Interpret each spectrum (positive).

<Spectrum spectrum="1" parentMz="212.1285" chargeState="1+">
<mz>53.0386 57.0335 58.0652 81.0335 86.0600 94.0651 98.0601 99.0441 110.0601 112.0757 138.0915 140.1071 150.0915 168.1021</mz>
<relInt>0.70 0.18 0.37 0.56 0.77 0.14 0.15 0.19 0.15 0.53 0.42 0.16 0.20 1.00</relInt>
<ion>"C4H5+" "C3H5O+" "C3H8N+" "C5H5O+" "C4H8NO+" "C6H8N+" "C5H8NO+" "C5H7O2+" "C6H8NO+" "C6H10NO+" "C8H12NO+ loss of C3H6O2" "C8H14NO+ loss of C3H4O2" "C9H12NO+ loss of C2H6O2" "C9H14NO2+ loss of C2H4O"</ion>
</Spectrum>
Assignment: C11H18NO3+; most likely C11H17NO3 as [M+H]+. No structure assigned. Observed at 5.0 min.

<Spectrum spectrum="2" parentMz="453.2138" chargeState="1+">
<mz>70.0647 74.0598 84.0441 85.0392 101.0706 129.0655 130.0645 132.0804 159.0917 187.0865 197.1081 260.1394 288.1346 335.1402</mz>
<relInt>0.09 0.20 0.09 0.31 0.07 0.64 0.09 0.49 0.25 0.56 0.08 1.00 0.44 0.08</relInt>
<ion>"C4H8N+" "C3H8NO+" "C4H6NO+" "C3H5N2O+" "C4H9N2O+" "C5H9N2O2+" "C9H8N+" "C9H10N+" "C10H11N2+" "C11H11N2O+" "C13H13N2+" "C14H18N3O2+" "C15H18N3O3+" "C20H19N2O3+"</ion>
</Spectrum>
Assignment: [M+H]+ of C24H28N4O5; a weak lead is CC(O)C(N)C(=O)NC(Cc1c[nH]c2ccccc12)C(=O)NC(Cc1ccccc1)C(=O)O or something close to it. Likely class: Polypeptides. Observed at 4.9 min.
Structure candidates for C24H28N4O5 [M+H]+, most likely first: 0.37 CC(O)C(N)C(=O)NC(Cc1c[nH]c2ccccc12)C(=O)NC(Cc1ccccc1)C(=O)O | 0.63 not listed

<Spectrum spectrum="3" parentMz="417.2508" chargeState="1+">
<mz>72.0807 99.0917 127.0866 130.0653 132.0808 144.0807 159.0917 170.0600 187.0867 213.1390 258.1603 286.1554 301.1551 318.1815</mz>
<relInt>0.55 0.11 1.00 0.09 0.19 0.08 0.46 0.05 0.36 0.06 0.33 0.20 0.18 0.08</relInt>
<ion>"C4H10N+" "C5H11N2+" "C6H11N2O+" "C9H8N+" "C9H10N+" "C10H10N+" "C10H11N2+" "C11H8NO+" "C11H11N2O+" "C14H17N2+" "C15H20N3O+" "C16H20N3O2+" "C17H21N2O3+" "C17H24N3O3+ loss of C5H9NO"</ion>
</Spectrum>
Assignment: C22H33N4O4+; most likely C22H32N4O4 as [M+H]+. No structure assigned. Likely class: Polypeptides. Observed at 5.0 min.
Structure candidates for C22H32N4O4 [M+H]+, most likely first: 0.08 CC(C)CC(NC(=O)C(Cc1c[nH]c2ccccc12)NC(=O)C(N)C(C)C)C(=O)O | 0.05 CCC(C)C(NC(=O)C(Cc1c[nH]c2ccccc12)NC(=O)C(N)C(C)C)C(=O)O | 0.87 not listed

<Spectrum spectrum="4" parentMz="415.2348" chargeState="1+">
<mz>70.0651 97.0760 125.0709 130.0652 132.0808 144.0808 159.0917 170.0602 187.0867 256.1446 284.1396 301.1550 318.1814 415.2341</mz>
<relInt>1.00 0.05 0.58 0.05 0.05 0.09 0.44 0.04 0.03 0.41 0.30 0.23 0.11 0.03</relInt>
<ion>"C4H8N+" "C5H9N2+" "C6H9N2O+" "C9H8N+" "C9H10N+" "C10H10N+" "C10H11N2+" "C11H8NO+" "" "C15H18N3O+" "C16H18N3O2+" "C17H21N2O3+" "C17H24N3O3+ loss of C5H7NO" "C22H31N4O4+ (precursor)"</ion>
</Spectrum>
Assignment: [M+H]+ of C22H30N4O4; a weak lead is CCC(C)C(NC(=O)C(Cc1c[nH]c2ccccc12)NC(=O)C1CCCN1)C(=O)O or something close to it. Likely class: Carboxylic acids and derivatives. Observed at 4.9 min.
Structure candidates for C22H30N4O4 [M+H]+, most likely first: 0.24 CCC(C)C(NC(=O)C(Cc1c[nH]c2ccccc12)NC(=O)C1CCCN1)C(=O)O | 0.12 CC(C)CC(NC(=O)C(Cc1c[nH]c2ccccc12)NC(=O)C1CCCN1)C(=O)O | 0.64 not listed

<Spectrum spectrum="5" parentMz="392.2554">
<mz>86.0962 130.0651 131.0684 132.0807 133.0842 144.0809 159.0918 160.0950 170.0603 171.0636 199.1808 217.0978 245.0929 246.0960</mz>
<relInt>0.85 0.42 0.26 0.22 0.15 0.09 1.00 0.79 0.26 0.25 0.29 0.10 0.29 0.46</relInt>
<ion>"C5H12N+" "C9H8N+" "" "C9H10N+" "" "C10H10N+" "C10H11N2+" "" "C11H8NO+" "C6H9N3O3+•" "C11H23N2O+" "C12H13N2O2+" "" ""</ion>
</Spectrum>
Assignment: [M+H]+ of C21H33N3O4; a weak lead is Leu-Leu-Phe, CC(C)CC(N)C(=O)NC(CC(C)C)C(=O)NC(Cc1ccccc1)C(=O)O or something close to it. Likely class: Polypeptides. Observed at 4.8 min.
Structure candidates for C21H33N3O4 [M+H]+, most likely first: 0.09 Leu-Leu-Phe, CC(C)CC(N)C(=O)NC(CC(C)C)C(=O)NC(Cc1ccccc1)C(=O)O | 0.04 Leu-Ile-Phe, CCC(C)C(NC(=O)C(N)CC(C)C)C(=O)NC(Cc1ccccc1)C(=O)O | 0.87 not listed

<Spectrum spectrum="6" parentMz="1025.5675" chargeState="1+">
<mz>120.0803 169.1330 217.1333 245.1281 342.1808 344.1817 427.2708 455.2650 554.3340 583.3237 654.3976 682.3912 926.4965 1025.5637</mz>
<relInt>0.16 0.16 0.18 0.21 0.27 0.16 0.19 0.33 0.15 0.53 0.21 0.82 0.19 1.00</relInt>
<ion>"C8H10N+" "C9H17N2O+" "C13H17N2O+" "C14H17N2O2+" "C19H24N3O3+" "" "" "" "" "" "" "" "C45H68N9O12+ loss of C5H9NO" "C50H77N10O13+ (precursor)"</ion>
</Spectrum>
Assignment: Tentative composition C50H77N10O13+. Observed at 5.3 min.

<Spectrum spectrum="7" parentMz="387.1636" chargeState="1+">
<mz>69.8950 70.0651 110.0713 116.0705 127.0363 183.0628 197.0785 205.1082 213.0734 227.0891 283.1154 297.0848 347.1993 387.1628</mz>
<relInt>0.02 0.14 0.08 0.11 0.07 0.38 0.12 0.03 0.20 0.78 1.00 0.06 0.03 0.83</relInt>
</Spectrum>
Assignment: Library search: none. Formula candidates: C14H23N6O7+ (92% of fragment height). By mass alone: 116.0705 C5H10NO2+, 110.0713 C5H8N3+, 70.0651 C4H8N+. Observed at 5.1 min.

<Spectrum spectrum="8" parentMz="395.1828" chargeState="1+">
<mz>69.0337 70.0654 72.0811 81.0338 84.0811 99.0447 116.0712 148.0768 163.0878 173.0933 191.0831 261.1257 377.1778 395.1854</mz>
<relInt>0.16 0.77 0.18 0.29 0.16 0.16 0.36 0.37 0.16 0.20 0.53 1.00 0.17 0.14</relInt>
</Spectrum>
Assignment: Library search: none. Formula: undetermined. By mass alone: 116.0712 C5H10NO2+, 99.0447 C5H7O2+, 84.0811 C5H10N+, 81.0338 C5H5O+, 72.0811 C4H10N+, 70.0654 C4H8N+, 69.0337 C4H5O+. Observed at 5.1 min.

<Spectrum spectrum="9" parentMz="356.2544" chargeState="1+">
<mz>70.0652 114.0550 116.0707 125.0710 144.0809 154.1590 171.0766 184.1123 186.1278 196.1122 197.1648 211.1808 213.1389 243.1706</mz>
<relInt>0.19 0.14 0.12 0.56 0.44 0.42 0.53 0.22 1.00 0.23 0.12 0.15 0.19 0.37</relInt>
<ion>"C4H8N+" "C5H8NO2+" "C5H10NO2+" "C6H9N2O+" "C10H10N+" "C10H20N+" "C7H11N2O3+" "C13H14N+" "C13H16N+" "" "C11H21N2O+" "C12H23N2O+" "" "C12H23N2O3+"</ion>
</Spectrum>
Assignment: C18H34N3O4+; most likely C18H33N3O4 as [M+H]+. No structure assigned. Likely class: Carboxylic acids and derivatives. A better scan would help confirm this. Observed at 5.2 min.

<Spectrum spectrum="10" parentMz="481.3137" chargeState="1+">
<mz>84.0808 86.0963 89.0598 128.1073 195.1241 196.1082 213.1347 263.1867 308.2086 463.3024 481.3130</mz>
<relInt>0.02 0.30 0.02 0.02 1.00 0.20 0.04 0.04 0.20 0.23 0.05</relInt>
<ion>"" "C5H12N+" "" "" "C9H15N4O+" "C9H14N3O2+" "C9H17N4O2+" "C14H23N4O+" "C15H26N5O2+" "C23H39N6O4+ loss of H2O" "C23H41N6O5+ (precursor)"</ion>
</Spectrum>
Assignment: Tentative composition C23H41N6O5+. This ion alone may not settle the call. Observed at 5.1 min.

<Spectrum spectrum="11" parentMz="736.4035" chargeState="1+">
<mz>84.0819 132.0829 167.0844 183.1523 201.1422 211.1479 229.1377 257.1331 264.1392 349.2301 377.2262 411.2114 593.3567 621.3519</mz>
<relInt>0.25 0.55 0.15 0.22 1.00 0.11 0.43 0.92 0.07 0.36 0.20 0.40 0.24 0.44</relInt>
<ion>"" "" "" "" "" "C16H19+" "C6H18N6NaO2+" "" "" "" "" "" "" ""</ion>
</Spectrum>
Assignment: Tentative composition C36H55N7NaO8+. This ion alone may not settle the call. Observed at 5.2 min.

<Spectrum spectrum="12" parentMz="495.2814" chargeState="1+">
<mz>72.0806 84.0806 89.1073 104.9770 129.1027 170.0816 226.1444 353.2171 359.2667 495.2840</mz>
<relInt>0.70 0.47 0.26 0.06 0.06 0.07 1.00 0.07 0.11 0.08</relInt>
<ion>"C4H10N+" "C5H10N+" "C4H13N2+" "" "C6H13N2O+" "C8H12NO3+" "C12H20NO3+" "" "" "C22H40N4NaO7+ (precursor)"</ion>
</Spectrum>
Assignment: Tentative composition C22H40N4NaO7+. This ion alone may not settle the call. Observed at 4.9 min.

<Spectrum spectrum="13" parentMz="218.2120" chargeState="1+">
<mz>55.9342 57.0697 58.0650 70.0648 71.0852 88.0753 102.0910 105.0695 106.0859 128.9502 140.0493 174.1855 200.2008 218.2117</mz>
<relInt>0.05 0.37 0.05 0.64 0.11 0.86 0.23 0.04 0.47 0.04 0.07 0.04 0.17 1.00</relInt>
<ion>"" "C4H9+" "C3H8N+" "C4H8N+" "C5H11+" "C4H10NO+" "C5H12NO+" "" "C4H12NO2+" "" "" "C10H24NO+ loss of C2H4O" "C12H26NO+ loss of H2O" "C12H28NO2+ (precursor)"</ion>
</Spectrum>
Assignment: Tentatively 2-[2-hydroxyethyl(octyl)amino]ethanol, CCCCCCCCN(CCO)CCO (C12H27NO2, [M+H]+). Likely class: Organonitrogen compounds. Observed at 5.3 min.
Structure candidates, most likely first: 0.59 2-[2-hydroxyethyl(octyl)amino]ethanol, CCCCCCCCN(CCO)CCO as [M+H]+ | 0.07 Dodecanoic acid, CCCCCCCCCCCC(=O)O as [M+NH4]+ | 0.34 not listed

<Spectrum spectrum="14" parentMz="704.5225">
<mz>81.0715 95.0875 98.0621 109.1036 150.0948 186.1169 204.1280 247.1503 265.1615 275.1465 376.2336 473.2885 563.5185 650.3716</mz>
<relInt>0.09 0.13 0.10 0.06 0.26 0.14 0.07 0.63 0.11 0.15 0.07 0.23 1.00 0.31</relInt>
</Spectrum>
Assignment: Tentative composition C38H75NO8P+. Observed at 5.3 min.

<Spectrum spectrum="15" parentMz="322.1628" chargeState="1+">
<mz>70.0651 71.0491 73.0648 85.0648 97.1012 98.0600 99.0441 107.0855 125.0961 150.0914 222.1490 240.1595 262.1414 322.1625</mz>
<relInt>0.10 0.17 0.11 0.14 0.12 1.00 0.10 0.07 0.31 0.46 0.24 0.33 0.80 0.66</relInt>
<ion>"C4H8N+" "C4H7O+" "C4H9O+" "C5H9O+" "C7H13+" "C5H8NO+" "C5H7O2+" "C8H11+" "C8H13O+" "C9H12NO+" "C13H20NO2+" "C13H22NO3+ loss of C2H3NaO2" "C13H21NNaO3+ loss of C2H4O2" "C15H25NNaO5+ (precursor)"</ion>
</Spectrum>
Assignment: Tentative composition C15H25NNaO5+. This ion alone may not settle the call. Observed at 5.0 min.

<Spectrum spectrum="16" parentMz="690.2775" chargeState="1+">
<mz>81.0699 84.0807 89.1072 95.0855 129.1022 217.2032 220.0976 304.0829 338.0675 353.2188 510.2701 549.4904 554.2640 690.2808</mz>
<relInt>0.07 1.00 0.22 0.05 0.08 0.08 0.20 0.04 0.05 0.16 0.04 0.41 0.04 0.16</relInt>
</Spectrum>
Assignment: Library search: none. Formula: undetermined. By mass alone: 129.1022 C6H13N2O+, 95.0855 C7H11+, 89.1072 C4H13N2+, 84.0807 C5H10N+, 81.0699 C6H9+. Observed at 5.1 min.

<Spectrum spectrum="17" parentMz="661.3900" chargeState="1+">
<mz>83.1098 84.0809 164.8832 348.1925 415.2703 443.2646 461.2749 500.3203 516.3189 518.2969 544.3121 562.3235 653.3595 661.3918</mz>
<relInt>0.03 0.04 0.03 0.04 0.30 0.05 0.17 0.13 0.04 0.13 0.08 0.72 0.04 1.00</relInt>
<ion>"" "C5H10N+" "" "C18H26N3O4+" "" "" "C24H37N4O5+" "" "C27H42N5O5+" "C26H40N5O6+" "C28H42N5O6+" "C28H44N5O7+ loss of C5H9NO" "" "C33H53N6O8+ (precursor)"</ion>
</Spectrum>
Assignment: Tentative composition C33H53N6O8+. A better scan would help confirm this. Observed at 4.7 min.

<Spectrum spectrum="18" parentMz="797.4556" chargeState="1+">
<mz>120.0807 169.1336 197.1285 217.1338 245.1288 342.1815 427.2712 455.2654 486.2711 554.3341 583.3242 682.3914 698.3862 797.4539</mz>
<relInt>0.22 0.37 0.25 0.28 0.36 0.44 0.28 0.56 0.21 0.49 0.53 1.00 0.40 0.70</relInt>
<ion>"C8H10N+" "C9H17N2O+" "C10H17N2O2+" "C13H17N2O+" "C14H17N2O2+" "C19H24N3O3+" "C24H35N4O3+" "" "" "" "" "C35H52N7O7+" "C35H52N7O8+ loss of C5H9NO" "C40H61N8O9+ (precursor)"</ion>
</Spectrum>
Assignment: C40H61N8O9+; most likely C40H60N8O9 as [M+H]+. No structure assigned. Observed at 5.0 min.
Structure candidates for C40H60N8O9 [M+H]+, most likely first: 0.12 CC(C)CC(NC(=O)C(Cc1ccccc1)NC(=O)C1CCCN1C(=O)C1CCCN1C(=O)C(N)C(C)C)C(=O)NC(CCC(N)=O)C(=O)N1CCCC1C(=O)O | 0.88 not listed

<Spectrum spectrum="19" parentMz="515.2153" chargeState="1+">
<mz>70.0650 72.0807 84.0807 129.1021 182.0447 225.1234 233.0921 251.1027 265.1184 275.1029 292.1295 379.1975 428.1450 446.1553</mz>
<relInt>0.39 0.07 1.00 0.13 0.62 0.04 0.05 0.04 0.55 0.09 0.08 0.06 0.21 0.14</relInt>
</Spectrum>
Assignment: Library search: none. Formula: undetermined. By mass alone: 129.1021 C6H13N2O+, 84.0807 C5H10N+, 72.0807 C4H10N+, 70.0650 C4H8N+. Observed at 4.8 min.

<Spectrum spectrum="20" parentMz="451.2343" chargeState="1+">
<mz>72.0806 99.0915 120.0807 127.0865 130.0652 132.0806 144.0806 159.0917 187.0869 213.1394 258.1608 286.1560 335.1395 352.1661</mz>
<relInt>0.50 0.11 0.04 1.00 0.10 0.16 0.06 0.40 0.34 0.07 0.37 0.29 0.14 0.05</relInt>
<ion>"C4H10N+" "C5H11N2+" "C8H10N+" "C6H11N2O+" "C9H8N+" "C9H10N+" "C10H10N+" "C10H11N2+" "C11H11N2O+" "C14H17N2+" "C15H20N3O+" "" "C20H19N2O3+" "C20H22N3O3+ loss of C5H9NO"</ion>
</Spectrum>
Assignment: [M+H]+ of C25H30N4O4; a weak lead is CC(C)C(N)C(=O)NC(Cc1c[nH]c2ccccc12)C(=O)NC(Cc1ccccc1)C(=O)O or something close to it. Likely class: Polypeptides. Observed at 5.3 min.
Structure candidates for C25H30N4O4 [M+H]+, most likely first: 0.67 CC(C)C(N)C(=O)NC(Cc1c[nH]c2ccccc12)C(=O)NC(Cc1ccccc1)C(=O)O | 0.33 not listed

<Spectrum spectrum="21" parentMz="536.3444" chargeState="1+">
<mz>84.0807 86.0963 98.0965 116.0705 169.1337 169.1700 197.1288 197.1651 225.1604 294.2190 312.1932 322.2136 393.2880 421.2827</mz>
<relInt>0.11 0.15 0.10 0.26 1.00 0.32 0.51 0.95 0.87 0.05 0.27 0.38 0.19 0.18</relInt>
<ion>"C5H10N+" "C5H12N+" "C6H12N+" "C5H10NO2+" "C9H17N2O+" "C10H21N2+" "C10H17N2O2+" "C11H21N2O+" "C12H21N2O2+" "" "" "" "" ""</ion>
</Spectrum>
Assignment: C27H46N5O6+; most likely C27H45N5O6 as [M+H]+. No structure assigned. Observed at 5.3 min.

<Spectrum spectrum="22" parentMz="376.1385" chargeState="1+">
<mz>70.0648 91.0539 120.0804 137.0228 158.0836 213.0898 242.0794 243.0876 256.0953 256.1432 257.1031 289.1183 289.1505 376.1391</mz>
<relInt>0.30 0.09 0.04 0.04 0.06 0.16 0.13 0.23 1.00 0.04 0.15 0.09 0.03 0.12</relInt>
<ion>"C4H8N+" "C7H7+" "" "" "C5H9FN5+" "C12H11N3O+•" "C12H11F3NO+" "C12H12F3NO+•" "C13H13F3NO+" "" "C13H14F3NO+•" "" "" "C18H17F3N5O+ (precursor)"</ion>
</Spectrum>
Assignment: Tentative composition C18H17F3N5O+. Observed at 5.0 min.

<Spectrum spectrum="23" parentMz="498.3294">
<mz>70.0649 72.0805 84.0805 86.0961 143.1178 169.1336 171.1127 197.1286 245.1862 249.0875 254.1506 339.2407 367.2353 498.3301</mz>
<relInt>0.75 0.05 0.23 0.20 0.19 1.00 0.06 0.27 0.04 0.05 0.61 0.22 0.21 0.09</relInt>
<ion>"C4H8N+" "C4H10N+" "C5H10N+" "C5H12N+" "C7H15N2O+" "C9H17N2O+" "C8H15N2O2+" "C10H17N2O2+" "C12H25N2O3+" "C12H13N2O4+" "C12H20N3O3+" "C19H33NO4+•" "" "C24H44N5O6+ (precursor)"</ion>
</Spectrum>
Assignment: Tentative composition C24H44N5O6+. Observed at 4.8 min.
Structure candidates for C24H43N5O6 [M+H]+, most likely first: 0.05 CCC(C)C(NC(=O)C(NC(=O)C1CCCN1)C(C)C)C(=O)NC(C(=O)NCC(=O)O)C(C)CC (in silico) | 0.03 CC(C)CC(N)C(=O)N1CCCC1C(=O)NC(C(=O)NCC(=O)NC(CC(C)C)C(=O)O)C(C)C (in silico) | 0.03 CC(C)CC(NC(=O)C(C)NC(=O)C(NC(=O)C1CCCN1)C(C)C)C(=O)NC(C(=O)O)C(C)C (in silico) | 0.89 not listed

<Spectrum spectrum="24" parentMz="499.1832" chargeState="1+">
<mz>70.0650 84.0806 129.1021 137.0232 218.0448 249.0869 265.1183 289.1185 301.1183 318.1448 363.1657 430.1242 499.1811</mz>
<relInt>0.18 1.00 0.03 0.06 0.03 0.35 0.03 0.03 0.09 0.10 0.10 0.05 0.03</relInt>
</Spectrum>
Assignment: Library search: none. Formula candidates: C24H27N4O8+ (100% of fragment height). By mass alone: 84.0806 C5H10N+, 70.0650 C4H8N+. Observed at 4.8 min.

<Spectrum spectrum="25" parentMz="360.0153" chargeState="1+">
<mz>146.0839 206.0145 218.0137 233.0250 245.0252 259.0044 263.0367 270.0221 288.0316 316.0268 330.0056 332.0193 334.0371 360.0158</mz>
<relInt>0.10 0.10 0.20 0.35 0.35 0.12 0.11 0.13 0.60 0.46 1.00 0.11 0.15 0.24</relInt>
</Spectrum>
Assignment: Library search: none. Formula: undetermined. Neutral losses: CO to 332.0193. Observed at 4.9 min.

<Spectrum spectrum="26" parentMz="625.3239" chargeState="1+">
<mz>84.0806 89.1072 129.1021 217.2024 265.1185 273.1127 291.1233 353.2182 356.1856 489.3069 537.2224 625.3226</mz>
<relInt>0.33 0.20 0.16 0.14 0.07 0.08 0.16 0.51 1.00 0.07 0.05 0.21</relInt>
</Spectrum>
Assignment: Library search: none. Formula: undetermined. By mass alone: 129.1021 C6H13N2O+, 89.1072 C4H13N2+, 84.0806 C5H10N+. Observed at 5.3 min.

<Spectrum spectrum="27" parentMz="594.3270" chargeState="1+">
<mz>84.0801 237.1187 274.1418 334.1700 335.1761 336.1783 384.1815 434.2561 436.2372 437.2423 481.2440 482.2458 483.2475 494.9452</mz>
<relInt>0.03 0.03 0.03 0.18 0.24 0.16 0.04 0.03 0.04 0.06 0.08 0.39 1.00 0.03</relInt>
<ion>"" "" "" "C10H25N5NaO6+" "C21H23N2O2+" "" "" "" "" "" "" "" "" ""</ion>
</Spectrum>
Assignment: [M+Na]+ of C30H45N5O6; a weak lead is CC(C)CC(NC(=O)C(Cc1ccccc1)NC(=O)C1CCCN1C(=O)C1CCCN1C(=O)C(N)C(C)C)C(=O)O or something close to it. Likely class: Polypeptides. A better scan would help confirm this. Observed at 5.3 min.
Structure candidates for C30H45N5O6 [M+Na]+, most likely first: 0.33 CC(C)CC(NC(=O)C(Cc1ccccc1)NC(=O)C1CCCN1C(=O)C1CCCN1C(=O)C(N)C(C)C)C(=O)O | 0.06 CCC(C)C(NC(=O)C(Cc1ccccc1)NC(=O)C1CCCN1C(=O)C1CCCN1C(=O)C(N)C(C)C)C(=O)O (in silico) | 0.61 not listed

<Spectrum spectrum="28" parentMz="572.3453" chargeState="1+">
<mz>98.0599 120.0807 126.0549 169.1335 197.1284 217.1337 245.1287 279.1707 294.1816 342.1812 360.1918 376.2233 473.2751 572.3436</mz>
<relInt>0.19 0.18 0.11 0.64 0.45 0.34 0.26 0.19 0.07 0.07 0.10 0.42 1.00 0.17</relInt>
<ion>"C5H8NO+" "C8H10N+" "C6H8NO2+" "C9H17N2O+" "C10H17N2O2+" "C13H17N2O+" "C14H17N2O2+" "C15H23N2O3+" "C15H24N3O3+" "C19H24N3O3+" "C19H26N3O4+" "C20H30N3O4+" "C25H37N4O5+ loss of C5H9NO" "C30H46N5O6+ (precursor)"</ion>
</Spectrum>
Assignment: [M+H]+ of C30H45N5O6; a weak lead is CC(C)CC(NC(=O)C(Cc1ccccc1)NC(=O)C1CCCN1C(=O)C1CCCN1C(=O)C(N)C(C)C)C(=O)O or something close to it. Likely class: Polypeptides. Observed at 5.3 min.
Structure candidates for C30H45N5O6 [M+H]+, most likely first: 0.57 CC(C)CC(NC(=O)C(Cc1ccccc1)NC(=O)C1CCCN1C(=O)C1CCCN1C(=O)C(N)C(C)C)C(=O)O | 0.05 CCC(C)C(NC(=O)C(Cc1ccccc1)NC(=O)C1CCCN1C(=O)C1CCCN1C(=O)C(N)C(C)C)C(=O)O (in silico) | 0.38 not listed

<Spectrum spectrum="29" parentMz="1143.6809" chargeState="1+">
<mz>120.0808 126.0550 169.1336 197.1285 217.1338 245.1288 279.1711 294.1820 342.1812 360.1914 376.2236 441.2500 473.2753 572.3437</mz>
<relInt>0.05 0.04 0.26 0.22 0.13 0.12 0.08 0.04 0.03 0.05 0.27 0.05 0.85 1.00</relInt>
<ion>"C8H10N+" "" "C9H17N2O+" "C10H17N2O2+" "C13H17N2O+" "C14H17N2O2+" "C15H23N2O3+" "C15H24N3O3+" "" "" "" "" "" ""</ion>
</Spectrum>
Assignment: Ion formula C60H91N10O12+; adduct and structure open. Likely class: Polypeptides. Observed at 5.3 min.

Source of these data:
Species: Burkholderia
MS platform: Orbitrap ID-X
Sample metadata: method: Orbitrap ID-X LC-MS/MS; medium: M9; extract: butanol
Dataset: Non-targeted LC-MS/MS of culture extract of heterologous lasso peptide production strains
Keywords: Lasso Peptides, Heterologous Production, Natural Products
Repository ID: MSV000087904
